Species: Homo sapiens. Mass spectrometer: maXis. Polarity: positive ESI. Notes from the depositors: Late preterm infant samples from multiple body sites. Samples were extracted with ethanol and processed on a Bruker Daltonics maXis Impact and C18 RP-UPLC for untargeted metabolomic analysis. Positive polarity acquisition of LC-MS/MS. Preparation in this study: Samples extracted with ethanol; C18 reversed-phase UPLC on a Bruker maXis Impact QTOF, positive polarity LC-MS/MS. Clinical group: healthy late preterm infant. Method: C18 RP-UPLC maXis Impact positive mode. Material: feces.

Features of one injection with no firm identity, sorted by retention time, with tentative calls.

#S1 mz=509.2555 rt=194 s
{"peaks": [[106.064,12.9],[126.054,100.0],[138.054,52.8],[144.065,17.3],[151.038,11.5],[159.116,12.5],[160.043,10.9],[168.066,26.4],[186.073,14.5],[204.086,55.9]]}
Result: Not annotated.

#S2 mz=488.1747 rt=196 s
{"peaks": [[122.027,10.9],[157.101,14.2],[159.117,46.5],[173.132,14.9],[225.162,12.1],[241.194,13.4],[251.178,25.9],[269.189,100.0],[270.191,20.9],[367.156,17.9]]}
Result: Ranked ion formulas (unconfirmed): C22H34NO7S2+ (100% of fragment height); C25H30NO7S+ (100% of fragment height).

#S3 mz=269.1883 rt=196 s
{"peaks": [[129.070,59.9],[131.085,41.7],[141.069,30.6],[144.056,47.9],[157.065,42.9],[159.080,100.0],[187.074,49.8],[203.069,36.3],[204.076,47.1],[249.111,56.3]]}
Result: Best ion formula, uncertain: C19H25O+. Confidence 0.54.
Assigned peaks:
  129.070 = C10H9+
  131.085 = C10H11+
  141.069 = C11H9+
  157.065 = C11H9O+
  159.080 = C11H11O+
Candidates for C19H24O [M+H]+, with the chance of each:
  COc1ccc2c(c1)CCC1C2CCC2(C)C=CCC12 (0.11)
  something else (0.89)

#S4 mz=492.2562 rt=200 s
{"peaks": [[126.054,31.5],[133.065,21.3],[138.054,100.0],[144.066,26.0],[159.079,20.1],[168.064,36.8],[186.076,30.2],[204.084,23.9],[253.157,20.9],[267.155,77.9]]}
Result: Best ion formula, uncertain: C26H38NO8+. Confidence 0.58.
Assigned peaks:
  126.054 = C6H8NO2+
  133.065 = C9H9O+
  138.054 = C7H8NO2+
  144.066 = C6H10NO3+
  159.079 = C11H11O+
  168.064 = C8H10NO3+
  186.076 = C8H12NO4+
  204.084 = C8H14NO5+
  253.157 = C18H21O+

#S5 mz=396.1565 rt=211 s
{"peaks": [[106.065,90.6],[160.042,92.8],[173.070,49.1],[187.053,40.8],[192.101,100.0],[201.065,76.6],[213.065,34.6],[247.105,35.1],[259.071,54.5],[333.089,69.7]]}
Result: C18H26N3O5S+; most likely C18H25N3O5S as [M+H]+. No structure assigned. Confidence 0.88.
Assigned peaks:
  106.065 = C7H8N+
  160.042 = C6H10NO2S+
  173.070 = C10H9N2O+
  192.101 = C11H14NO2+
  201.065 = C11H9N2O2+
  213.065 = C12H9N2O2+
  247.105 = C13H15N2O3+
  259.071 = C13H11N2O4+
  333.089 = C16H17N2O4S+
Candidates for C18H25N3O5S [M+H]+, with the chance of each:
  CCOC(=O)C(NC(=O)C(N)c1ccccc1)C1NC(C(=O)O)C(C)(C)S1 (in silico) (0.21)
  something else (0.79)

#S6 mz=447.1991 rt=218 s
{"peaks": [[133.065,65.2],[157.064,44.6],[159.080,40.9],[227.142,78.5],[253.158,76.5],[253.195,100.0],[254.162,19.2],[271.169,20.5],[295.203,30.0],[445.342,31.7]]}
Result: C24H31O8+; most likely C24H30O8 as [M+H]+. No structure assigned. Class: Steroids and steroid derivatives. Confidence 0.72.
Assigned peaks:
  133.065 = C9H9O+
  157.064 = C11H9O+
  159.080 = C11H11O+
  227.142 = C16H19O+
  253.158 = C18H21O+
  253.195 = C19H25+
  271.169 = C18H23O2+
  295.203 = C21H27O+
Candidates, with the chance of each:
  Estrone-3-(beta-D-glucuronide), CC12CCC3c4ccc(OC5OC(C(=O)O)C(O)C(O)C5O)cc4CCC3C1CCC2=O as [M+H]+ (0.30)
  16-Glucuronide-estriol, CC12CCC3c4ccc(O)cc4CCC3C1CC(OC1OC(C(=O)O)C(O)C(O)C1O)C2O as [M+H-H2O]+ (0.12)
  something else (0.58)

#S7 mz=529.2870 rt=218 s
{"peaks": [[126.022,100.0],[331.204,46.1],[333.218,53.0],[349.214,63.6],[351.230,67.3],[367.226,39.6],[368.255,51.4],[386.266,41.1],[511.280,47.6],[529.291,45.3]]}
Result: Precursor loses H2O to 511.280. Ranked ion formulas (unconfirmed): C29H41N2O7+ (100% of fragment height).

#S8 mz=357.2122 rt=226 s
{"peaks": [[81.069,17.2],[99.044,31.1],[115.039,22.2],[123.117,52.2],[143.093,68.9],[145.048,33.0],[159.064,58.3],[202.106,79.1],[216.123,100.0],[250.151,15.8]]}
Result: Probably not a sample metabolite as such: magnesium adduct ion, MgC17H34N2O2Cl+. Confidence 0.51.

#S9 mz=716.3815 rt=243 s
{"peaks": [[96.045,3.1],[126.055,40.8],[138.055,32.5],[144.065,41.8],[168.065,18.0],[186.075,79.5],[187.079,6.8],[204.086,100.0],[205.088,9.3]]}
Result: Best ion formula, uncertain: C35H58NO14+. Confidence 0.74.
Assigned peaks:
  126.055 = C6H8NO2+
  138.055 = C7H8NO2+
  144.065 = C6H10NO3+
  168.065 = C8H10NO3+
  186.075 = C8H12NO4+
  204.086 = C8H14NO5+

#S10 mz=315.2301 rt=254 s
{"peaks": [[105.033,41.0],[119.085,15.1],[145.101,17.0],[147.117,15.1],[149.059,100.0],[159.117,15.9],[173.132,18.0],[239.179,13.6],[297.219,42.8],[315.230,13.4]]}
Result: Best ion formula, uncertain: C21H31O2+. Confidence 0.71.
Assigned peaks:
  105.033 = C7H5O+
  119.085 = C9H11+
  145.101 = C11H13+
  147.117 = C11H15+
  149.059 = C9H9O2+
  159.117 = C12H15+
  173.132 = C13H17+
  239.179 = C18H23+
  297.219 = C21H29O+
  315.230 = C21H31O2+ precursor

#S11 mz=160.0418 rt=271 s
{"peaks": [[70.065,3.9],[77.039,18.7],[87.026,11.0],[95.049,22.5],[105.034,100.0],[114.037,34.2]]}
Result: Best ion formula, uncertain: C6H10NO2S+. Some main peaks are unassigned, so the spectrum may be mixed.

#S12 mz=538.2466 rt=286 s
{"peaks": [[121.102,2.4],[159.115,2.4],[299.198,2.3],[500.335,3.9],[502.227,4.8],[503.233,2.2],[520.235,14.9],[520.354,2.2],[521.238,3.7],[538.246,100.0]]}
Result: Precursor loses H2O to 520.235, 2 H2O to 502.227. Ranked ion formulas (unconfirmed): C23H40NO13+ (63% of fragment height); C30H36NO8+ (69% of fragment height). If right, neutral C23H39NO13, [M+H]+. Under C23H40NO13+: assigned ions: 520.235 C23H38NO12+, 502.227 C23H36NO11+, 299.198 C20H27O2+, 159.115 C12H15+, 121.102 C9H13+.

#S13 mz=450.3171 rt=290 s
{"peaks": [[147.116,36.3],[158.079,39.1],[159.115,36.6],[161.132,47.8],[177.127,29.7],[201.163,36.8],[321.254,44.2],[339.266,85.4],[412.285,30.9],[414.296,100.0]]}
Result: Likely Glycohyodeoxycholic acid, CC(CCC(=O)NCC(=O)O)C1CCC2C3CC(O)C4CC(O)CCC4(C)C3CCC12C or a close isomer (C26H43NO5, [M+H]+). Class: Steroids and steroid derivatives. Confidence 0.88.
Assigned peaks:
  147.116 = C11H15+
  158.079 = C7H12NO3+
  159.115 = C12H15+
  161.132 = C12H17+
  177.127 = C12H17O+
  201.163 = C15H21+
  321.254 = C24H33+
  339.266 = C24H35O+
  414.296 = C26H40NO3+

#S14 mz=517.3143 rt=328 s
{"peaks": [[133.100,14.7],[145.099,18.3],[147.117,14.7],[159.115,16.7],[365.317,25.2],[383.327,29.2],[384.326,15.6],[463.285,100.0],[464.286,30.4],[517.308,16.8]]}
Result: C27H49O7S+; most likely C27H48O7S as [M+H]+. No structure assigned. Confidence 0.87.
Assigned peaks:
  133.100 = C10H13+
  145.099 = C11H13+
  147.117 = C11H15+
  159.115 = C12H15+
  463.285 = C27H43O4S+
Candidates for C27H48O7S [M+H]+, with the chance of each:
  CC(CCCC(C)C1CCC2C3C(O)CC4CC(O)CCC4(C)C3CC(O)C12C)COS(=O)(=O)O (in silico) (0.13)
  something else (0.87)

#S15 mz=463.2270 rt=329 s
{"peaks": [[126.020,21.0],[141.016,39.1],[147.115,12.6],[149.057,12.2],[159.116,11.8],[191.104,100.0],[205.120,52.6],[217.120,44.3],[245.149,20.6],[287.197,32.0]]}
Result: The ion is C25H35O8+. Confidence 0.98.
Assigned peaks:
  141.016 = C6H5O4+
  147.115 = C11H15+
  159.116 = C12H15+
  205.120 = C13H17O2+
  217.120 = C14H17O2+
  287.197 = C19H27O2+

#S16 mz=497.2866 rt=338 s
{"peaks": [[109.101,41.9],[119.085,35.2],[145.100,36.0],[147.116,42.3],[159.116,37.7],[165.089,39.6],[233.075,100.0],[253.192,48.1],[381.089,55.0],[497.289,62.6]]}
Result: Unknown.

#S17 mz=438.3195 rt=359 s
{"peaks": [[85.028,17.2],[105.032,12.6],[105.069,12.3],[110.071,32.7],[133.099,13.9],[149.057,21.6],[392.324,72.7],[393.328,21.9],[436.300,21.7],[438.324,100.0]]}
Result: Best ion formula, uncertain: C25H44NO5+. This ion alone may not settle the call.

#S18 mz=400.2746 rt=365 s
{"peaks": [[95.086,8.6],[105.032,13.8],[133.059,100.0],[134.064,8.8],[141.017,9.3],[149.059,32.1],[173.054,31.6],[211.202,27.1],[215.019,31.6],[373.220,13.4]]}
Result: Small ions: 173.054 C6H9N2O4+, 95.086 C7H11+.

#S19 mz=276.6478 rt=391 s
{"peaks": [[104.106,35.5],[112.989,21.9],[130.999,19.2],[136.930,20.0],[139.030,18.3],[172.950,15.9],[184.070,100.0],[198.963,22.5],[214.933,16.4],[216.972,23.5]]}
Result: Unknown.

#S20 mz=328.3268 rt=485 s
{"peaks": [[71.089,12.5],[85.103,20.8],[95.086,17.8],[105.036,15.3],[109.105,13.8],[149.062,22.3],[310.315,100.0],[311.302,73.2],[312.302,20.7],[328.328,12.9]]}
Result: Precursor loses NH3 to 311.302, H2O to 310.315. Small ions: 95.086 C7H11+.

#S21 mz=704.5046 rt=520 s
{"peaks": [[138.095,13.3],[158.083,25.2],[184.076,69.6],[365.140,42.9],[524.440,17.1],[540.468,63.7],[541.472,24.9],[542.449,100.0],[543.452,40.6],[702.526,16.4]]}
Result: Precursor loses C6H10O5 to 542.449, C6H12O6 to 524.440.

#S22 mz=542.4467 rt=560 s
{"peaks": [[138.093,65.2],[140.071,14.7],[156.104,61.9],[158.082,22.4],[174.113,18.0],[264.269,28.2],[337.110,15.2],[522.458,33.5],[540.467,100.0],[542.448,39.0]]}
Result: No confident match or formula.

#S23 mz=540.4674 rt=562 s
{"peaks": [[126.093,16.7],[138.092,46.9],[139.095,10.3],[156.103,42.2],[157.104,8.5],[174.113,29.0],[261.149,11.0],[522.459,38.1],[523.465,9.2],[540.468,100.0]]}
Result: Precursor loses H2O to 522.459. Small ions: 156.103 C8H14NO2+.

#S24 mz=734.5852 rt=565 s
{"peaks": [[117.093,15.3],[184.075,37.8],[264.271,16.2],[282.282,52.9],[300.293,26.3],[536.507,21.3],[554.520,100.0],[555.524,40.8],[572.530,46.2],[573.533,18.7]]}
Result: Precursor loses C6H10O5 to 572.530, C6H12O6 to 554.520.

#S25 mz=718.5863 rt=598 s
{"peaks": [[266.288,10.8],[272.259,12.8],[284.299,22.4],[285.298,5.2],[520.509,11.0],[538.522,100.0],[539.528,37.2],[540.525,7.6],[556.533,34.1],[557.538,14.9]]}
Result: Tentatively the lipid HexCer 34:0;O3 (C40H79NO9, [M+H]+). Confidence 0.69.
Assigned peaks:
  272.259 = C16H34NO2+
  520.509 = C34H66NO2+
  538.522 = C34H68NO3+
  556.533 = C34H70NO4+

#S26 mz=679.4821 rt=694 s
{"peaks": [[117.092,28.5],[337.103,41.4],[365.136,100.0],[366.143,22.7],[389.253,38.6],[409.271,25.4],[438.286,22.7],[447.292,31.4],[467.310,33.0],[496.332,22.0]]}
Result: No confident match or formula.

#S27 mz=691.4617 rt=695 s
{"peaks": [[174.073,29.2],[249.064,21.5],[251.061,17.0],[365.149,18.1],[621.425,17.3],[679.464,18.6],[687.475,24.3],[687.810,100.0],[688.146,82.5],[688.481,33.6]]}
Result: Unknown.
